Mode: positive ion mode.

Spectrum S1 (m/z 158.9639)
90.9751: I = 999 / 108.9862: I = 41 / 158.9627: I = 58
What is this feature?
Reads as salt cluster ion (C2H2O4Na3+). (p = 0.97). Retention time: 814 s.

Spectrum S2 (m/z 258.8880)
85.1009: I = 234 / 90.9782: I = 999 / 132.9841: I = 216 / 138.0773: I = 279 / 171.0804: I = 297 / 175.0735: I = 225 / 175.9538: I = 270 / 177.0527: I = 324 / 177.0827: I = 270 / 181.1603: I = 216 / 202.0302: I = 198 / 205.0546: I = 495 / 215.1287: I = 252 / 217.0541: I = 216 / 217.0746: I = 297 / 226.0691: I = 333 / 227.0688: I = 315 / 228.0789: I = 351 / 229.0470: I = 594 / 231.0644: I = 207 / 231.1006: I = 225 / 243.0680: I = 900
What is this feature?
Likely inorganic or metal-containing ion. This scan alone may not settle the call. (p = 0.66). Retention time: 816 s.

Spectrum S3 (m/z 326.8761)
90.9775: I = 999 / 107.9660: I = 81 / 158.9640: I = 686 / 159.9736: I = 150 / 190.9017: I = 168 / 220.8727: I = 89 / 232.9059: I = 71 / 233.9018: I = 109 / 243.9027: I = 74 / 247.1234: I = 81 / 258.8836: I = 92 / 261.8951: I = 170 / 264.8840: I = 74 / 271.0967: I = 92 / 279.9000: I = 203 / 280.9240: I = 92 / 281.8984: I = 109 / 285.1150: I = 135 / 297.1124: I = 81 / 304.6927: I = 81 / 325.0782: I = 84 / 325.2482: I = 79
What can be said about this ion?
Likely inorganic or metal-containing ion. This scan alone may not settle the call. (p = 0.76). Retention time: 817 s.

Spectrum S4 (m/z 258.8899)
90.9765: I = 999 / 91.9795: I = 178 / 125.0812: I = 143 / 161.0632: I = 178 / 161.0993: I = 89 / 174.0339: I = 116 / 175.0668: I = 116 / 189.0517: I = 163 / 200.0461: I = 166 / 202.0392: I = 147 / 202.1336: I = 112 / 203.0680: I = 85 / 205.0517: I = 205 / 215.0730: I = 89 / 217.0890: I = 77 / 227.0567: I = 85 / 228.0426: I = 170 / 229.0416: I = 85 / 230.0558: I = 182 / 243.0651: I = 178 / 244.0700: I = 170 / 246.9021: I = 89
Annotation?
Likely inorganic or metal-containing ion. This scan alone may not settle the call. (p = 0.76). Retention time: 818 s.

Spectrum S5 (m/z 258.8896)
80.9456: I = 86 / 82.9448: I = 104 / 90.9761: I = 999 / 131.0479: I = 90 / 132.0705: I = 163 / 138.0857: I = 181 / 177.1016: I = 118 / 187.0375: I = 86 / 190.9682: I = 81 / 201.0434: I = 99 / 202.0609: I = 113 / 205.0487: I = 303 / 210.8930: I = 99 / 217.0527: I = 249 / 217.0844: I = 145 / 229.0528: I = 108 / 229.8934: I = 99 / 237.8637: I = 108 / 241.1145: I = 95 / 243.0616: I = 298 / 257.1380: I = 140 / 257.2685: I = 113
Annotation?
Likely inorganic or metal-containing ion. This scan alone may not settle the call. (p = 0.75). Retention time: 818 s.

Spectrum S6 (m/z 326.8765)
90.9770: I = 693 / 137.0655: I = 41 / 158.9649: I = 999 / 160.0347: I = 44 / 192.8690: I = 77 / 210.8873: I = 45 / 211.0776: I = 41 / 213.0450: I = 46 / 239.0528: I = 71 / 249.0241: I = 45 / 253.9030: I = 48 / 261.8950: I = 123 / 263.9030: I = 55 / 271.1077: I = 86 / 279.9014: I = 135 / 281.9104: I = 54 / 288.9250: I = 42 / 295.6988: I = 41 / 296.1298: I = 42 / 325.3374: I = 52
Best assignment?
Likely inorganic or metal-containing ion. This scan alone may not settle the call. (p = 0.77). Retention time: 822 s.

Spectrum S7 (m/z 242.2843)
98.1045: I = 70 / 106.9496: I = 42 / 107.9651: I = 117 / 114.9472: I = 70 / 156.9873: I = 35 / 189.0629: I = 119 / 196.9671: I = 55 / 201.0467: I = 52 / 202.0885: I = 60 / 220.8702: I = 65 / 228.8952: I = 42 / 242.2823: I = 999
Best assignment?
Tentative composition C16H36N+. Retention time: 822 s.

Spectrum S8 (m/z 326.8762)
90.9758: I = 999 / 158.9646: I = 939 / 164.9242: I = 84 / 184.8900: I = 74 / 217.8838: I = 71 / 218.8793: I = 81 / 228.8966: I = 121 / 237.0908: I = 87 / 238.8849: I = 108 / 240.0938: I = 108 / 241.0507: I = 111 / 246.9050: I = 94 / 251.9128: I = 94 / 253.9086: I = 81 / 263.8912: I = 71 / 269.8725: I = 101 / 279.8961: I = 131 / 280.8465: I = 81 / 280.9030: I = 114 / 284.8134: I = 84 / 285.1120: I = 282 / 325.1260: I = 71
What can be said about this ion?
Likely inorganic or metal-containing ion. This scan alone may not settle the call. (p = 0.78). Retention time: 823 s.

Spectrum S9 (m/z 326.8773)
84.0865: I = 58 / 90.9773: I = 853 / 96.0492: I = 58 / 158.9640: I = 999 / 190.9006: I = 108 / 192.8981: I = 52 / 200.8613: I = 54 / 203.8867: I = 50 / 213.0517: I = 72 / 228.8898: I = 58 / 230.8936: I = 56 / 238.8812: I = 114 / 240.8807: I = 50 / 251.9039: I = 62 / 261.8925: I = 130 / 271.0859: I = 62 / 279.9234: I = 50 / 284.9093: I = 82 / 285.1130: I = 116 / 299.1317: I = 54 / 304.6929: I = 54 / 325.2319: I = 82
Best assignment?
Likely inorganic or metal-containing ion. This scan alone may not settle the call. (p = 0.73). Retention time: 824 s.

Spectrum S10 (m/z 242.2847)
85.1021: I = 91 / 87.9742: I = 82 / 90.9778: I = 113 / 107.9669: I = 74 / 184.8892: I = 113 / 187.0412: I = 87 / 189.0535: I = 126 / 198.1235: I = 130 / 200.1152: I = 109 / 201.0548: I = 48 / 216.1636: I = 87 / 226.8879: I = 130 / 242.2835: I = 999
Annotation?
Tentative composition C16H36N+. Retention time: 824 s.

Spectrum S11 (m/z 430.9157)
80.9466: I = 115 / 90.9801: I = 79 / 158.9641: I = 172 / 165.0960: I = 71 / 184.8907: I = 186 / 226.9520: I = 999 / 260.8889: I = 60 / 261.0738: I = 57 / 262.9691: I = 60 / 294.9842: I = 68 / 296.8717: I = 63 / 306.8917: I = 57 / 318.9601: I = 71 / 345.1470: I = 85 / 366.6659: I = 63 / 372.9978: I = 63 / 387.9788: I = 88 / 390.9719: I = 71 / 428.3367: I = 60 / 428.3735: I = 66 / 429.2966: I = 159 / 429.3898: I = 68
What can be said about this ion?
Likely inorganic or metal-containing ion. This scan alone may not settle the call. (p = 0.63). Retention time: 824 s.

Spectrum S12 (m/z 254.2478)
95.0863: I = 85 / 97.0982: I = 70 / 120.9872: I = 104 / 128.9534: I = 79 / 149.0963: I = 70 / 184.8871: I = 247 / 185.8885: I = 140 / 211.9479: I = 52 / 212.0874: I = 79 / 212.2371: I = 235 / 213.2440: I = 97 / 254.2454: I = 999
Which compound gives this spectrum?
Tentative composition C16H32NO+. This scan alone may not settle the call. Retention time: 825 s.

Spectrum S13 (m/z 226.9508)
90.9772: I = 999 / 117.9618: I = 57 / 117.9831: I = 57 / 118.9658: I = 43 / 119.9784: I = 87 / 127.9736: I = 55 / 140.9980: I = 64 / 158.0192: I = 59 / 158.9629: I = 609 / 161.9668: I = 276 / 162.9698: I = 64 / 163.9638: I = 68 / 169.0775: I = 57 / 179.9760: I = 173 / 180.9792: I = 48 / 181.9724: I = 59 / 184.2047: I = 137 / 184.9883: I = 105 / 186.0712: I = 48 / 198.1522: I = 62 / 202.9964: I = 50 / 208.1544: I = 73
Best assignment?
Likely inorganic or metal-containing ion. This scan alone may not settle the call. (p = 0.78). Retention time: 827 s.

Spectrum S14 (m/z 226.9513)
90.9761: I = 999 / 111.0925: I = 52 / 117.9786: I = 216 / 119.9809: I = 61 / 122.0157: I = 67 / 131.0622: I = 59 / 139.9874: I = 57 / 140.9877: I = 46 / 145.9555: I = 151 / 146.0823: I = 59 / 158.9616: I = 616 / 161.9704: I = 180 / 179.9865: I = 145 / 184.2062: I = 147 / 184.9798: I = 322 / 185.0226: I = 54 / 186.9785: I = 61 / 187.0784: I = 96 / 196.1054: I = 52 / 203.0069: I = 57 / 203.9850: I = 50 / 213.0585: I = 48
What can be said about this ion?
Likely inorganic or metal-containing ion. This scan alone may not settle the call. (p = 0.78). Retention time: 828 s.

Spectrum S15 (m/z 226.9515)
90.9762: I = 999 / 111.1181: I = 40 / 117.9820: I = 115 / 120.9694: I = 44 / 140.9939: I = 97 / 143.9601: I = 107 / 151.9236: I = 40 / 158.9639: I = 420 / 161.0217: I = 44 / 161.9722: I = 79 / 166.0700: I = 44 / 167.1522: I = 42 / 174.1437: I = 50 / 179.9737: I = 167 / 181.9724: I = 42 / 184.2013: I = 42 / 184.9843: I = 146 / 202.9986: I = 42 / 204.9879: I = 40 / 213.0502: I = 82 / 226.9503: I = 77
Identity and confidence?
Likely inorganic or metal-containing ion. (p = 0.80). Retention time: 829 s.

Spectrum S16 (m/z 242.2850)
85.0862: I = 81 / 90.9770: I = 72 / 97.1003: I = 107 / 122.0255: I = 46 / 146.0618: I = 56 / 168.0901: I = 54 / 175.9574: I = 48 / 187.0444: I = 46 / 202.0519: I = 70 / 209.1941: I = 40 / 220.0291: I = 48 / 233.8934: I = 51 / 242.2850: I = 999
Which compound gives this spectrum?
Tentative composition C16H36N+. Retention time: 830 s.

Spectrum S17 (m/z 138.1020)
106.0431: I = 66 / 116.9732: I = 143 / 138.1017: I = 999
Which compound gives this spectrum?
Composition C7H12N3+; not identified further. This scan alone may not settle the call. Retention time: 831 s.

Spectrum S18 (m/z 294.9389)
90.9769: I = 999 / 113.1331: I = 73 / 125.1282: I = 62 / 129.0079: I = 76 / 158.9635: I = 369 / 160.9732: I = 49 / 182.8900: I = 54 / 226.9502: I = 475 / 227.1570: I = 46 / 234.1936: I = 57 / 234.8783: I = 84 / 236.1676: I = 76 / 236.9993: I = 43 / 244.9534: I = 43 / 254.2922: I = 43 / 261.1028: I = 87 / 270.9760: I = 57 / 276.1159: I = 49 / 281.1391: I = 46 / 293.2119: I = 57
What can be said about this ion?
Reads as salt cluster ion (C4O4F6Na3+). (p = 0.97). Retention time: 833 s.

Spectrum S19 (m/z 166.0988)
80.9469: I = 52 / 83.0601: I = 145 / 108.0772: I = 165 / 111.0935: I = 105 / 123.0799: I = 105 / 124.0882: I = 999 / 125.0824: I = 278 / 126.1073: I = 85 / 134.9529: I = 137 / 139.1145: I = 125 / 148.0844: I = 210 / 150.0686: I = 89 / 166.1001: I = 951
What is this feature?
Ranked ion formulas (unconfirmed): C8H12N3O+ 0.20. Precursor loses C2H2O to 124.0882. Small ions: 83.0601 C4H7N2+. Retention time: 833 s.

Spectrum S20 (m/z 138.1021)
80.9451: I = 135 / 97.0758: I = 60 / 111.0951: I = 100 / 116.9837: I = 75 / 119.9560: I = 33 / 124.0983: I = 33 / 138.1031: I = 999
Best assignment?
Tentative composition C7H12N3+. This scan alone may not settle the call. Retention time: 833 s.

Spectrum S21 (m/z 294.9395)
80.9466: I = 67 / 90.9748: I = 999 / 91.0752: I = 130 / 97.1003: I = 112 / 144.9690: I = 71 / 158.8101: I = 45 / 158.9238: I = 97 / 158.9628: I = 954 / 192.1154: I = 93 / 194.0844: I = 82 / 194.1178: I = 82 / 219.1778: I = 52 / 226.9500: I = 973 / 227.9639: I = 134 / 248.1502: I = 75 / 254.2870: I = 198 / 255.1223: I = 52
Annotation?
Reads as salt cluster ion (C4O4F6Na3+). (p = 0.97). Retention time: 834 s.

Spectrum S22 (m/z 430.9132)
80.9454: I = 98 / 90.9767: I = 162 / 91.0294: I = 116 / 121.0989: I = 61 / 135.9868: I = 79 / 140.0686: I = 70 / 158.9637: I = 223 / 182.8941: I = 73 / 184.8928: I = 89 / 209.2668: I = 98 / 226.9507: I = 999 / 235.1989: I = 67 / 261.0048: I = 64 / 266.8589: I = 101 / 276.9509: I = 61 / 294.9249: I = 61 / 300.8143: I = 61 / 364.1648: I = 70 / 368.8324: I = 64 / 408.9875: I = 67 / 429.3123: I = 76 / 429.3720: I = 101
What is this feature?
Likely inorganic or metal-containing ion. This scan alone may not settle the call. (p = 0.76). Retention time: 834 s.

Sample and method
Species: Citrus sinensis
Instrument: maXis 4G
Preparation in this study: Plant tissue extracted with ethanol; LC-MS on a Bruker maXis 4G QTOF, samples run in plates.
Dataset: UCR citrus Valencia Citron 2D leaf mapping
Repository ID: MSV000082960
